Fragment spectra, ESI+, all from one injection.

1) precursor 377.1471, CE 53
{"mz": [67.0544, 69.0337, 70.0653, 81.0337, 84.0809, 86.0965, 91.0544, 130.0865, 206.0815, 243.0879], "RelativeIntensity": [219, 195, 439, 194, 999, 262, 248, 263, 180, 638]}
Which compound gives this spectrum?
Formula candidates: C17H21N4O6+ (100% of fragment height); C16H26ClN2O6+ (96% of fragment height). Small ions: 130.0865 C6H12NO2+, 91.0544 C7H7+, 86.0965 C5H12N+, 84.0809 C5H10N+, 81.0337 C5H5O+, 70.0653 C4H8N+, 69.0337 C4H5O+, 67.0544 C5H7+. Commonly read as 91.0544 (benzyl or tropylium), 86.0965 (leucine or isoleucine immonium), 84.0809 (lysine or pipecolate immonium), though other structures fit. The spectrum may be mixed. RT = 485 s

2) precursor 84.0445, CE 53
{"mz": [53.0025, 55.0546, 56.0498, 57.0531, 84.0446], "RelativeIntensity": [24, 14, 327, 11, 999], "ion": ["C3HO+ (CH5N lost)", "", "C3H6N+ (CO lost)", "", "C4H6NO+ (precursor)"]}
Which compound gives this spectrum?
Ion C4H6NO+, likely [M+H]+ of C4H5NO; structure open. RT = 494 s

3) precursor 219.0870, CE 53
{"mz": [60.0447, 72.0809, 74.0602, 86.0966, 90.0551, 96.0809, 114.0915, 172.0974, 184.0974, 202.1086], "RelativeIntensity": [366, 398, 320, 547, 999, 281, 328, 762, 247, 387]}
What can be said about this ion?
Small ions: 114.0915 C6H12NO+, 96.0809 C6H10N+, 90.0551 C3H8NO2+, 74.0602 C3H8NO+, 72.0809 C4H10N+, 60.0447 C2H6NO+. The spectrum may be mixed. RT = 502 s

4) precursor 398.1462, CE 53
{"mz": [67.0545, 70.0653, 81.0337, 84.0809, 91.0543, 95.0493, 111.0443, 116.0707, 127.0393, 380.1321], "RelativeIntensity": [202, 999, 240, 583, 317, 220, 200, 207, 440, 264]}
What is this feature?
Small ions: 127.0393 C6H7O3+, 116.0707 C5H10NO2+, 111.0443 C6H7O2+, 95.0493 C6H7O+, 91.0543 C7H7+, 84.0809 C5H10N+, 81.0337 C5H5O+, 70.0653 C4H8N+, 67.0545 C5H7+. Commonly read as 91.0543 (benzyl or tropylium), 84.0809 (lysine or pipecolate immonium), 70.0653 (proline immonium), though other structures fit. RT = 488 s

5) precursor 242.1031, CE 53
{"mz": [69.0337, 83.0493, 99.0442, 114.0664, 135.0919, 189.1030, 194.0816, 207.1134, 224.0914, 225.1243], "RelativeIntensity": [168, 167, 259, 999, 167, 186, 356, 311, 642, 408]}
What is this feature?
Tentative composition C11H16NO5+. This ion alone may not settle the call. The spectrum may be mixed. RT = 499 s

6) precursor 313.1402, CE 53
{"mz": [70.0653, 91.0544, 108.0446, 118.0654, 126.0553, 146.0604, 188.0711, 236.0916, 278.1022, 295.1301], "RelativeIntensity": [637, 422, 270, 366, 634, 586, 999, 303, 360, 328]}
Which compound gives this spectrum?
Formula candidates: C14H21N2O6+ (93% of fragment height). The first would be C14H20N2O6 as [M+H]+. Assuming C14H21N2O6+: main product ions: 295.1301 C14H19N2O5+, 278.1022 C14H16NO5+, 236.0916 C12H14NO4+, 188.0711 C11H10NO2+, 146.0604 C9H8NO+, 126.0553 C6H8NO2+, 118.0654 C8H8N+, 108.0446 C6H6NO+, 91.0544 C7H7+, 70.0653 C4H8N+. Precursor loses H2O to 295.1301, H2O + NH3 to 278.1022. The spectrum may be mixed. RT = 499 s

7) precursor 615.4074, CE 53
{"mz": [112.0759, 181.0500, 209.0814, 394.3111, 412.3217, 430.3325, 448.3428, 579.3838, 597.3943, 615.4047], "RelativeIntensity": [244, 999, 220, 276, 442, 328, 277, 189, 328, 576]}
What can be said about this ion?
Small ions: 112.0759 C6H10NO+. RT = 496 s

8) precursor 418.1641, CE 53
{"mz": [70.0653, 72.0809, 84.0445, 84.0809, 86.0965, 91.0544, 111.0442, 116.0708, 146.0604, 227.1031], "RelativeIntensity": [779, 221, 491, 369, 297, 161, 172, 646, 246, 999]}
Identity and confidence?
Formula candidates: C17H28N3O7S+ (100% of fragment height). Small ions: 116.0708 C5H10NO2+, 111.0442 C6H7O2+, 91.0544 C7H7+, 86.0965 C5H12N+, 84.0809 C5H10N+, 84.0445 C4H6NO+, 72.0809 C4H10N+, 70.0653 C4H8N+. Commonly read as 91.0544 (benzyl or tropylium), 86.0965 (leucine or isoleucine immonium), 84.0809 (lysine or pipecolate immonium), though other structures fit. RT = 492 s

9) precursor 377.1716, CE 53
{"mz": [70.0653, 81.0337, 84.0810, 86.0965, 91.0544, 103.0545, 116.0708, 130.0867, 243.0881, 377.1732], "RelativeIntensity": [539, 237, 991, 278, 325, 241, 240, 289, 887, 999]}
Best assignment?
Small ions: 130.0867 C6H12NO2+, 116.0708 C5H10NO2+, 103.0545 C8H7+, 91.0544 C7H7+, 86.0965 C5H12N+, 84.0810 C5H10N+, 81.0337 C5H5O+, 70.0653 C4H8N+. Commonly read as 91.0544 (benzyl or tropylium), 86.0965 (leucine or isoleucine immonium), 84.0810 (lysine or pipecolate immonium), though other structures fit. The spectrum may be mixed. RT = 495 s

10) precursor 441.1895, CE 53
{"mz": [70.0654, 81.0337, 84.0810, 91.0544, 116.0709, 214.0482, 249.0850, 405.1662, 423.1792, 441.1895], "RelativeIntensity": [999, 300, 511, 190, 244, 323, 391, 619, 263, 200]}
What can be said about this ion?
Precursor loses H2O to 423.1792. Small ions: 116.0709 C5H10NO2+, 91.0544 C7H7+, 84.0810 C5H10N+, 81.0337 C5H5O+, 70.0654 C4H8N+. Commonly read as 91.0544 (benzyl or tropylium), 84.0810 (lysine or pipecolate immonium), 70.0654 (proline immonium), though other structures fit. RT = 489 s

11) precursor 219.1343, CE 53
{"mz": [60.0447, 72.0809, 86.0965, 90.0551, 114.0915, 132.1021, 172.0972, 173.1288, 184.0973, 202.1084], "RelativeIntensity": [780, 412, 958, 999, 315, 528, 743, 290, 260, 405], "ion": ["C2H6NO+ (C7H13NO3 lost)", "C4H10N+ (C5H9NO4 lost)", "C5H12N+ (C4H7NO4 lost)", "C3H8NO2+ (C6H11NO2 lost)", "C6H12NO+ (C3H7NO3 lost)", "C6H14NO2+ (C3H5NO2 lost)", "C8H14NO3+ (CH5NO lost)", "C8H17N2O2+ (CH2O2 lost)", "C9H14NO3+ (H2O + NH3 lost)", "C9H16NO4+ (NH3 lost)"]}
What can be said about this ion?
[M+H]+ of C9H18N2O4; a weak lead is Serylleucine, CC(C)CC(NC(=O)C(N)CO)C(=O)O or something close to it. Class: Carboxylic acids and derivatives. RT = 491 s.
Ranked candidates for C9H18N2O4 [M+H]+: Serylleucine, CC(C)CC(NC(=O)C(N)CO)C(=O)O: 19%; Ser-Ile, CCC(C)C(NC(=O)C(N)CO)C(=O)O: 19%; something else: 62%

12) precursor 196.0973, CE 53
{"mz": [65.0388, 80.0496, 87.0442, 110.0602, 150.0917, 151.0869, 168.1020, 178.0865, 179.0818, 196.0974], "RelativeIntensity": [58, 60, 123, 171, 170, 57, 62, 100, 196, 999], "ion": ["C5H5+ (C5H9NO3 lost)", "C5H6N+ (C5H8O3 lost)", "C4H7O2+ (C6H7NO lost)", "C6H8NO+ (C4H6O2 lost)", "C9H12NO+ (CH2O2 lost)", "", "C9H14NO2+ (CO lost)", "C10H12NO2+ (H2O lost)", "", "C10H14NO3+ (precursor)"]}
What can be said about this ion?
Tentative composition C10H14NO3+. RT = 504 s

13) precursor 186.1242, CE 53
{"mz": [70.0654, 84.0446, 94.0527, 114.0664, 126.0552, 140.0709, 141.0549, 149.0713, 167.0819, 186.1248], "RelativeIntensity": [231, 574, 221, 231, 700, 221, 386, 519, 753, 999], "ion": ["C4H8N+ (C4H8N2O2 lost)", "C4H6NO+ (C4H10N2O lost)", "C5H6N2+•", "C4H8N3O+ (C4H8O lost)", "C6H8NO2+ (C2H8N2 lost)", "C7H10NO2+ (CH6N2 lost)", "", "", "", "C8H16N3O2+ (precursor)"]}
Which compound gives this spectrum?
Ion formula C8H16N3O2+; adduct and structure open. The spectrum may be mixed. RT = 501 s

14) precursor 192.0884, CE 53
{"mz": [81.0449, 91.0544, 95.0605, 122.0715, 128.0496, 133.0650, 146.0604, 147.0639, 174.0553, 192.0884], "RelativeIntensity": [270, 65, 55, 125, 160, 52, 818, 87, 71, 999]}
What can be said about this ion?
Tentative composition C8H10N5O+. This spectrum alone may not be enough to confirm it. The spectrum may be mixed. RT = 504 s

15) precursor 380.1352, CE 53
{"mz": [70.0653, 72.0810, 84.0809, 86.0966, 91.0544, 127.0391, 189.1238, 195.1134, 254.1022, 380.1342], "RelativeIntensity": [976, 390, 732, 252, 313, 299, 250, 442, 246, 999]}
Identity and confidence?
Small ions: 127.0391 C6H7O3+, 91.0544 C7H7+, 86.0966 C5H12N+, 84.0809 C5H10N+, 72.0810 C4H10N+, 70.0653 C4H8N+. Commonly read as 91.0544 (benzyl or tropylium), 86.0966 (leucine or isoleucine immonium), 84.0809 (lysine or pipecolate immonium), though other structures fit. The spectrum may be mixed. RT = 492 s

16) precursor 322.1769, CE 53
{"mz": [70.0653, 81.0337, 84.0446, 84.0809, 91.0544, 116.0708, 130.0866, 181.0976, 209.0927, 307.1340], "RelativeIntensity": [999, 137, 205, 343, 112, 496, 120, 229, 190, 287], "ion": ["C4H8N+", "C5H5O+", "C4H6NO+", "C5H10N+", "C7H7+", "C5H10NO2+", "C6H12NO2+ (C10H12N2O2 lost)", "C9H13N2O2+ (C7H11NO2 lost)", "C10H13N2O3+ (C6H11NO lost)", ""]}
What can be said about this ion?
Tentative composition C16H24N3O4+. The spectrum may be mixed. RT = 503 s

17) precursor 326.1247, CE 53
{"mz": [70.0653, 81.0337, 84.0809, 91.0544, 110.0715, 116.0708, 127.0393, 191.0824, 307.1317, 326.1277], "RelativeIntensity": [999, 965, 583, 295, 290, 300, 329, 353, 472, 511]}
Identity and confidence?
Formula candidates: C16H16N5O3+ (82% of fragment height). Small ions: 127.0393 C6H7O3+, 116.0708 C5H10NO2+, 110.0715 C5H8N3+, 91.0544 C7H7+, 84.0809 C5H10N+, 81.0337 C5H5O+, 70.0653 C4H8N+. Commonly read as 110.0715 (histidine immonium), 91.0544 (benzyl or tropylium), 84.0809 (lysine or pipecolate immonium), though other structures fit. The spectrum may be mixed. RT = 488 s

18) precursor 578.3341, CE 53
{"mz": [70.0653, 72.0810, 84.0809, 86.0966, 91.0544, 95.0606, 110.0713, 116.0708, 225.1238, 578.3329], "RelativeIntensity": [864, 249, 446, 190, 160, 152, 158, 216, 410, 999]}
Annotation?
Formula candidates: C32H44N5O5+ (96% of fragment height). Small ions: 116.0708 C5H10NO2+, 110.0713 C5H8N3+, 95.0606 C5H7N2+, 91.0544 C7H7+, 86.0966 C5H12N+, 84.0809 C5H10N+, 72.0810 C4H10N+, 70.0653 C4H8N+. Commonly read as 110.0713 (histidine immonium), 91.0544 (benzyl or tropylium), 84.0809 (lysine or pipecolate immonium), though other structures fit. RT = 497 s

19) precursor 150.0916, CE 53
{"mz": [67.0544, 80.0496, 81.0573, 94.0653, 108.0445, 109.0524, 120.0446, 122.0602, 126.0552, 150.0916], "RelativeIntensity": [14, 73, 17, 21, 26, 76, 32, 35, 88, 999], "ion": ["C5H7+ (C4H5NO lost)", "C5H6N+ (C4H6O lost)", "", "C6H8N+ (C3H4O lost)", "C6H6NO+ (C3H6 lost)", "C6H7NO+•", "C7H6NO+ (C2H6 lost)", "C7H8NO+ (C2H4 lost)", "", "C9H12NO+ (precursor)"]}
Identity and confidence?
Ion formula C9H12NO+; adduct and structure open. RT = 487 s

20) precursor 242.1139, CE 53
{"mz": [70.0653, 99.0442, 114.0664, 135.0918, 189.1028, 194.0815, 207.1134, 224.0913, 225.1243, 242.1135], "RelativeIntensity": [170, 287, 997, 168, 186, 368, 308, 635, 437, 999], "ion": ["C4H8N+ (C6H8N2O4 lost)", "C5H7O2+ (C5H9N3O2 lost)", "C4H8N3O+ (C6H8O3 lost)", "C8H11N2+ (C2H5NO4 lost)", "", "", "", "", "", "C10H16N3O4+ (precursor)"]}
Best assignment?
Ion C10H16N3O4+, likely [M+H]+ of C10H15N3O4; structure open. The spectrum may be mixed. RT = 498 s.
Ranked candidates for C10H15N3O4 [M+H]+: COCc1cn(C2COC3C(O)COC32)nn1: 49%; something else: 51%

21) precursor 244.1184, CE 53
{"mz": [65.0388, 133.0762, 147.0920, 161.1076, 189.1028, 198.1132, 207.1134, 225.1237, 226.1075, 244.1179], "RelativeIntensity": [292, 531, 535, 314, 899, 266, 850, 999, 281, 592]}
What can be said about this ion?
Precursor loses H2O to 226.1075, CH2O2 to 198.1132. Small ions: 161.1076 C10H13N2+, 147.0920 C9H11N2+, 133.0762 C8H9N2+, 65.0388 C5H5+. RT = 484 s

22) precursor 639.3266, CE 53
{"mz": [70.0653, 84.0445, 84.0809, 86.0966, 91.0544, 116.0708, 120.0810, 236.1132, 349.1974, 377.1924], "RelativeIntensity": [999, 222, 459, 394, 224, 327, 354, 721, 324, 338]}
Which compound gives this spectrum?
Small ions: 120.0810 C8H10N+, 116.0708 C5H10NO2+, 91.0544 C7H7+, 86.0966 C5H12N+, 84.0809 C5H10N+, 84.0445 C4H6NO+, 70.0653 C4H8N+. Commonly read as 120.0810 (phenylalanine immonium), 91.0544 (benzyl or tropylium), 86.0966 (leucine or isoleucine immonium), though other structures fit. RT = 489 s

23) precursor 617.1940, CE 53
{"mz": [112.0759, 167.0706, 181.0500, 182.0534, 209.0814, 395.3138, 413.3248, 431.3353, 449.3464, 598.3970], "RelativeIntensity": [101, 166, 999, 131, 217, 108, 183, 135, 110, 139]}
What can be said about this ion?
Small ions: 167.0706 C9H11O3+, 112.0759 C6H10NO+. The spectrum may be mixed. RT = 493 s

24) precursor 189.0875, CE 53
{"mz": [72.0809, 84.0445, 86.0965, 100.0758, 115.0504, 118.0864, 144.1022, 144.1385, 170.0815, 172.0972], "RelativeIntensity": [999, 110, 446, 99, 442, 168, 168, 229, 175, 567], "ion": ["C4H10N+ (C3H3NO4 lost)", "C4H6NO+ (C3H7NO3 lost)", "C5H12N+ (C2HNO4 lost)", "C5H10NO+ (C2H3NO3 lost)", "C4H7N2O2+ (C3H6O2 lost)", "C5H12NO2+ (C2HNO2 lost)", "", "", "", ""]}
Annotation?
Tentative composition C7H13N2O4+. The spectrum may be mixed. RT = 483 s

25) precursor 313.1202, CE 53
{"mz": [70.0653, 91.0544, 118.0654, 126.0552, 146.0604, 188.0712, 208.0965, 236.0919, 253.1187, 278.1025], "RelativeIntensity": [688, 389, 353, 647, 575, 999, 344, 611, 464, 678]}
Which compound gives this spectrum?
Small ions: 126.0552 C6H8NO2+, 118.0654 C8H8N+, 91.0544 C7H7+, 70.0653 C4H8N+. Commonly read as 91.0544 (benzyl or tropylium), 70.0653 (proline immonium), though other structures fit. The spectrum may be mixed. RT = 488 s

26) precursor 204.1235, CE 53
{"mz": [91.0544, 111.0442, 115.0545, 118.0654, 130.0654, 146.0606, 146.0814, 160.0760, 188.0715, 188.0923], "RelativeIntensity": [247, 269, 205, 604, 748, 368, 832, 554, 537, 999], "ion": ["C7H7+ (C2H11NO4 lost)", "C6H7O2+ (C3H11NO2 lost)", "C9H7+ (H11NO4 lost)", "C8H8N+ (CH10O4 lost)", "", "", "C6H12NO3+ (C3H6O lost)", "", "", "C8H14NO4+ (CH4 lost)"]}
What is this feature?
Tentative composition C9H18NO4+. RT = 501 s

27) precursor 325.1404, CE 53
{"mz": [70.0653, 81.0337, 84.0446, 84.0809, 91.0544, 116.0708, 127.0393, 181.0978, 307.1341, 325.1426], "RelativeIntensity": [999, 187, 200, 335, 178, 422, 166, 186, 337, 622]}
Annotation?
Small ions: 127.0393 C6H7O3+, 116.0708 C5H10NO2+, 91.0544 C7H7+, 84.0809 C5H10N+, 84.0446 C4H6NO+, 81.0337 C5H5O+, 70.0653 C4H8N+. Commonly read as 91.0544 (benzyl or tropylium), 84.0809 (lysine or pipecolate immonium), 84.0446 (glutamate or glutamine fragment), though other structures fit. The spectrum may be mixed. RT = 496 s

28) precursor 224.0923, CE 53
{"mz": [68.0497, 95.0605, 151.1233, 178.0865, 178.1344, 194.0817, 205.0977, 206.0808, 208.0610, 224.0914], "RelativeIntensity": [231, 721, 465, 298, 455, 547, 858, 237, 251, 999], "ion": ["C4H6N+ (C7H8O4 lost)", "", "", "C10H12NO2+ (CH2O2 lost)", "", "C10H12NO3+ (CH2O lost)", "", "C11H12NO3+ (H2O lost)", "C10H10NO4+ (CH4 lost)", "C11H14NO4+ (precursor)"]}
What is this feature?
Tentative composition C11H14NO4+. The spectrum may be mixed. RT = 495 s

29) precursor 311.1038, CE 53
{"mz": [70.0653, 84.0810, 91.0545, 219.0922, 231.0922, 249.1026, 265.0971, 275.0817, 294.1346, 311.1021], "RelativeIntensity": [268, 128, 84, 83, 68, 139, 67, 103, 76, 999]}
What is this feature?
Precursor loses 2 H2O to 275.0817. Small ions: 91.0545 C7H7+, 84.0810 C5H10N+, 70.0653 C4H8N+. Commonly read as 91.0545 (benzyl or tropylium), 84.0810 (lysine or pipecolate immonium), 70.0653 (proline immonium), though other structures fit. The spectrum may be mixed. RT = 499 s

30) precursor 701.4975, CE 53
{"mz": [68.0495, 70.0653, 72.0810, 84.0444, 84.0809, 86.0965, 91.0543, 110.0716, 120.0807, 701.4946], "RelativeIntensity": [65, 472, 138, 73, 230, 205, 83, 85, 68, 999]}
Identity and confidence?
Small ions: 120.0807 C8H10N+, 110.0716 C5H8N3+, 91.0543 C7H7+, 86.0965 C5H12N+, 84.0809 C5H10N+, 84.0444 C4H6NO+, 72.0810 C4H10N+, 70.0653 C4H8N+, 68.0495 C4H6N+. Commonly read as 110.0716 (histidine immonium), 91.0543 (benzyl or tropylium), 86.0965 (leucine or isoleucine immonium), though other structures fit. RT = 493 s

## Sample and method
Study organism: Mus musculus
Mass spectrometer: Thermo Q Exactive Orbitrap
Study design: Germ-free NOD mice were colonized with stool microbiota from human trial participants who did or did not respond to short-chain fatty acid biotherapy. Stool metabolomes of the pups were compared between mice receiving responder and non-responder microbiota.
This injection: material: Feces; chromatography: HILIC; Merck SeQuant ZIC-pHILIC (150 x 2.1mm,5um)
Study: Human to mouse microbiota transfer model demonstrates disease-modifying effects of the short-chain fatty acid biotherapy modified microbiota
